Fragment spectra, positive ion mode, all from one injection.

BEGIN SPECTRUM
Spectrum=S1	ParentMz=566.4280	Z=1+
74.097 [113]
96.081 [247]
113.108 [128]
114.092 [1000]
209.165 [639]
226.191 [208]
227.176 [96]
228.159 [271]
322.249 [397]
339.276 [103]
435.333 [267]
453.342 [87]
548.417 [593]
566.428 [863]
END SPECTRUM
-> Tentatively O=C1CCCCCNC(=O)CCCCCNC(=O)CCCCCNC(=O)CCCCCNC(=O)CCCCCN1 (C30H55N5O5, [M+H]+). Retention time: 259 s.
Peaks:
- 74.097 = C4H12N+
- 96.081 = C6H10N+
- 113.108 = C6H13N2+
- 114.092 = C6H12NO+
- 209.165 = C12H21N2O+
- 226.191 = C12H24N3O+
- 227.176 = C12H23N2O2+
- 228.159 = C12H22NO3+
- 322.249 = C18H32N3O2+
- 339.276 = C18H35N4O2+
- 548.417 = C30H54N5O4+ loss of H2O
- 566.428 = C30H56N5O5+ precursor
Ranked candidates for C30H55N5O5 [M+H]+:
- 58% O=C1CCCCCNC(=O)CCCCCNC(=O)CCCCCNC(=O)CCCCCNC(=O)CCCCCN1
- 42% something else

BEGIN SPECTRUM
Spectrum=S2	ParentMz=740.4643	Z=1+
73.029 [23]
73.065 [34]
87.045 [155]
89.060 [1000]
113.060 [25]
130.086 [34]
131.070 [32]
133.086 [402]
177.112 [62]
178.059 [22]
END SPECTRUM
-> [M+NH4]+ of C32H66O17, probably HO-PEG16-OH, OCCOCCOCCOCCOCCOCCOCCOCCOCCOCCOCCOCCOCCOCCOCCOCCO. Class: Organooxygen compounds. Retention time: 260 s.
Peaks:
- 87.045 = C4H7O2+
- 89.060 = C4H9O2+ (*CCOCCO)
- 133.086 = C6H13O3+ (*CCOCCOCCO)
- 177.112 = C8H17O4+ (*CCOCCOCCOCCO)
Ranked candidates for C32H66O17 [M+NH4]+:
- 83% HO-PEG16-OH, OCCOCCOCCOCCOCCOCCOCCOCCOCCOCCOCCOCCOCCOCCOCCOCCO
- 17% something else

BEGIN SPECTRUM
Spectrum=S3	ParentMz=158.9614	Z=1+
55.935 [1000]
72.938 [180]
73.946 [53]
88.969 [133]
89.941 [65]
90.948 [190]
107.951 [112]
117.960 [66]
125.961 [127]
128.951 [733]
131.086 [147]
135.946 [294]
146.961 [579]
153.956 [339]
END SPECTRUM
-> Likely inorganic or metal-containing ion. Retention time: 264 s.

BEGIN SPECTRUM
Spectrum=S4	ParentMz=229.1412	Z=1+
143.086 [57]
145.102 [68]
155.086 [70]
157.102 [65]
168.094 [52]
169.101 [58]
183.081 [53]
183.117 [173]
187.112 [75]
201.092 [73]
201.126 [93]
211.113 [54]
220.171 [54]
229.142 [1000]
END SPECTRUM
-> Composition C10H22NaO4+; not identified further. Another ion of the same compound would help confirm this. Retention time: 266 s.

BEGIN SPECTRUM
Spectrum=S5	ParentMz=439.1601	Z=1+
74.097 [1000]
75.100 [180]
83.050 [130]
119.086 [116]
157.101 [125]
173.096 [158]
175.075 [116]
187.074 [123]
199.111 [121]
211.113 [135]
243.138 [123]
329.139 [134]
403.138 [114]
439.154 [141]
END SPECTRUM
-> Ion formula probably C21H27O10+. This scan alone may not settle the call. Retention time: 266 s.

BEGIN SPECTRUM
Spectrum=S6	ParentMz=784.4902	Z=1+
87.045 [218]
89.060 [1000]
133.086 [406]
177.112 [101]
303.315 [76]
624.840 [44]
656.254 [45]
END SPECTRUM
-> [M+NH4]+ of C34H70O18, probably HO-PEG17-OH, OCCOCCOCCOCCOCCOCCOCCOCCOCCOCCOCCOCCOCCOCCOCCOCCOCCO. Class: Organooxygen compounds. Retention time: 268 s.
Peaks:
- 87.045 = C4H7O2+
- 89.060 = C4H9O2+ (*CCOCCO)
- 133.086 = C6H13O3+ (*CCOCCOCCO)
- 177.112 = C8H17O4+ (*CCOCCOCCOCCO)
Ranked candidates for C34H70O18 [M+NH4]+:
- 87% HO-PEG17-OH, OCCOCCOCCOCCOCCOCCOCCOCCOCCOCCOCCOCCOCCOCCOCCOCCOCCO
- 13% something else

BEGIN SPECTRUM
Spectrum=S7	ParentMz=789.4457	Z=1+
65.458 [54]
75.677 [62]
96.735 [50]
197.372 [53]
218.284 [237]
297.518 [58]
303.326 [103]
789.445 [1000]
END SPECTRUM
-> Composition C34H70NaO18+; not identified further. Another ion of the same compound would help confirm this. Retention time: 268 s.

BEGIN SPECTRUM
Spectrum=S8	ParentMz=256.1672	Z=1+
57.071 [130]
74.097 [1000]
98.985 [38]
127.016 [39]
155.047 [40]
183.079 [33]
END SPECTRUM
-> Ion formula probably C17H22NO+. Retention time: 269 s.
Peaks:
- 57.071 = C4H9+ loss of C13H13NO
- 74.097 = C4H12N+ loss of C13H10O

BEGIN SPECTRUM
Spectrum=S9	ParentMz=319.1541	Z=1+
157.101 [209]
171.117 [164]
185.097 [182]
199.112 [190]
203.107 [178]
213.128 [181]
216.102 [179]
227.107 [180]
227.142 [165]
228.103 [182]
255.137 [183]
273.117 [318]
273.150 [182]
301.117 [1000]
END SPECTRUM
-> Likely formula C18H22O5 ([M+H]+, ion C18H23O5+). Retention time: 271 s.
Peaks:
- 157.101 = C12H13+ loss of C6H10O5
- 171.117 = C13H15+ loss of C5H8O5
- 185.097 = C13H13O+ loss of C5H10O4
- 199.112 = C14H15O+ loss of C4H8O4
- 203.107 = C13H15O2+ loss of C5H8O3
- 213.128 = C15H17O+ loss of C3H6O4
- 227.107 = C15H15O2+ loss of C3H8O3
- 273.150 = C17H21O3+ loss of CH2O2

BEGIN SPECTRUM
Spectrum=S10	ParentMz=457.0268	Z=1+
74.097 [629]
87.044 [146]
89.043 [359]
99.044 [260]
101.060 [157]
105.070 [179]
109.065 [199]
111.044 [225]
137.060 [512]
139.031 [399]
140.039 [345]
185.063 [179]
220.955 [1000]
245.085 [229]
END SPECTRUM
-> Fragments with one fitting formula: 111.044 C6H7O2+, 109.065 C7H9O+, 105.070 C8H9+, 101.060 C5H9O2+, 99.044 C5H7O2+, 87.044 C4H7O2+, 74.097 C4H12N+. Retention time: 272 s.

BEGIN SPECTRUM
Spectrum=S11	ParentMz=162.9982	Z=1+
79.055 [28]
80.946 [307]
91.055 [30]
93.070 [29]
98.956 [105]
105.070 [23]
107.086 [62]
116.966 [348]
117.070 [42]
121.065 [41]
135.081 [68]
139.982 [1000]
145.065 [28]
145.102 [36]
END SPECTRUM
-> Likely inorganic or metal-containing ion. This scan alone may not settle the call. Retention time: 273 s.

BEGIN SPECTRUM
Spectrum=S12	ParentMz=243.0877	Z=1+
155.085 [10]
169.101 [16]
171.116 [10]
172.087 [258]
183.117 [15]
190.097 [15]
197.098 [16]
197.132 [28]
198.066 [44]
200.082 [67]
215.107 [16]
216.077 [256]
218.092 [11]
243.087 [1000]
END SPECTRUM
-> Tentatively lumichrome, Cc1cc2nc3[nH]c(=O)[nH]c(=O)c3nc2cc1C (C12H10N4O2, [M+H]+). Class: Pteridines and derivatives. Retention time: 275 s.
Peaks:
- 172.087 = C10H10N3+ loss of C2HNO2
- 198.066 = C11H8N3O+ loss of CH3NO
- 200.082 = C11H10N3O+ loss of HNCO
- 216.077 = C11H10N3O2+ loss of HCN
- 243.087 = C12H11N4O2+ precursor
Ranked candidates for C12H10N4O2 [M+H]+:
- 67% lumichrome, Cc1cc2nc3[nH]c(=O)[nH]c(=O)c3nc2cc1C
- 7% 8,9-dimethyl-1H-pyrimido[5,4-c]cinnoline-2,4-dione, Cc1cc2nnc3c(=O)[nH]c(=O)[nH]c3c2cc1C
- 26% something else

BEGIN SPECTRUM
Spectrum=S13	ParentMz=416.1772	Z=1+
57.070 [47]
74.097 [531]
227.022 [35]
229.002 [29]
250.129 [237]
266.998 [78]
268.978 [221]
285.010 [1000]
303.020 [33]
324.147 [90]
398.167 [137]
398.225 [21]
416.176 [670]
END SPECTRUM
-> Likely siloxane background ion. Retention time: 277 s.

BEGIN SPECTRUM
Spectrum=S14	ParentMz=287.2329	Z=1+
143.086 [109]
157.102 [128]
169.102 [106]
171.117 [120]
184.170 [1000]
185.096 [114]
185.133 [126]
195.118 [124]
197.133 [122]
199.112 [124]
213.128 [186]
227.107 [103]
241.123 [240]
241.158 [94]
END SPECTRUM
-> Likely formula C15H30N2O3 ([M+H]+, ion C15H31N2O3+). Retention time: 278 s.

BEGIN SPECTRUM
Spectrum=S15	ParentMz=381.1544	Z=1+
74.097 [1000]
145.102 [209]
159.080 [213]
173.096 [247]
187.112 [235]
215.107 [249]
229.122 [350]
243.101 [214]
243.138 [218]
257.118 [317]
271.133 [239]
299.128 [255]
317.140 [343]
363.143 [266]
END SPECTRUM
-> Likely formula C19H24O8 ([M+H]+, ion C19H25O8+). Retention time: 280 s.
Peaks:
- 145.102 = C11H13+
- 159.080 = C11H11O+
- 173.096 = C12H13O+
- 187.112 = C13H15O+ loss of C6H10O7
- 215.107 = C14H15O2+ loss of C5H10O6
- 243.101 = C15H15O3+ loss of C4H10O5
- 243.138 = C16H19O2+ loss of C3H6O6
- 257.118 = C16H17O3+ loss of C3H8O5
- 271.133 = C17H19O3+ loss of C2H6O5
- 299.128 = C18H19O4+ loss of CH6O4
- 317.140 = C18H21O5+ loss of CH2O2 + H2O

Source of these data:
Source given for the study: environmental samples
Mass spectrometer: Q Exactive HF
Preparation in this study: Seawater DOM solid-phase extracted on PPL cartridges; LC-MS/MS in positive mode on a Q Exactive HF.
Method: LC-MS/MS positive mode, Q Exactive HF
Setting: incubation experiment E2
Material: seawater dissolved organic matter
Extract: PPL solid-phase extraction
Data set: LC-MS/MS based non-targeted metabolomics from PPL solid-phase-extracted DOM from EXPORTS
Keywords: DOM, LC-MS/MS
MassIVE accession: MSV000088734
